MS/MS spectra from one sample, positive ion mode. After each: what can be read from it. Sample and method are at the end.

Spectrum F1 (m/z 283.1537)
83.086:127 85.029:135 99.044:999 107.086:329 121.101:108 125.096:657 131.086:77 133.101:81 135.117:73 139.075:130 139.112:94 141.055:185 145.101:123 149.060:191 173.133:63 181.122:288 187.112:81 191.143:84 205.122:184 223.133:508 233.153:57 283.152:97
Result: C15H23O5+; most likely C15H22O5 as [M+H]+. No structure assigned. tR 487 s.
Peak assignments: 283.152 precursor; 223.133 C13H19O3+; 205.122 C13H17O2+; 191.143 C13H19O+; 187.112 C13H15O+; 181.122 C11H17O2+; 173.133 C13H17+; 149.060 C9H9O2+; 145.101 C11H13+; 141.055 C7H9O3+; 139.112 C9H15O+; 139.075 C8H11O2+; 135.117 C10H15+; 133.101 C10H13+; 131.086 C10H11+; 125.096 C8H13O+; 121.101 C9H13+; 107.086 C8H11+; 99.044 C5H7O2+; 85.029 C4H5O2+; 83.086 C6H11+

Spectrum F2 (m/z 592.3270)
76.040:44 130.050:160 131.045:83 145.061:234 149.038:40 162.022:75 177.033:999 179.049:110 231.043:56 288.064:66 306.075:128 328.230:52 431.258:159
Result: Low-mass fragments fit 145.061 C5H9N2O3+, 130.050 C5H8NO3+. tR 483 s.

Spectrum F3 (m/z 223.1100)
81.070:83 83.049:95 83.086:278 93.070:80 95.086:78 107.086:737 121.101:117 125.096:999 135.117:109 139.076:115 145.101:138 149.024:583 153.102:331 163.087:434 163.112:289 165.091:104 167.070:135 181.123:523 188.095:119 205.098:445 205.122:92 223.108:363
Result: C11H15N2O3+; most likely C11H14N2O3 as [M+H]+. No structure assigned. tR 479 s.
Peak assignments: 223.108 precursor; 205.098 C11H13N2O2+; 188.095 C11H12N2O+•; 167.070 C9H11O3+; 163.087 C9H11N2O+; 153.102 C8H13N2O+; 149.024 C8H5O3+; 139.076 C8H11O2+; 135.117 C10H15+; 125.096 C8H13O+; 121.101 C9H13+; 107.086 C8H11+; 95.086 C7H11+; 93.070 C7H9+; 83.086 C6H11+; 83.049 C5H7O+; 81.070 C6H9+

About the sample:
Source: Pseudo-nitzschia hasleana
Mass spectrometer: Q-Exactive
Extract: unfiltered
Material: culture dissolved organic matter
Dataset: Pseudonitzschia Metabolomes
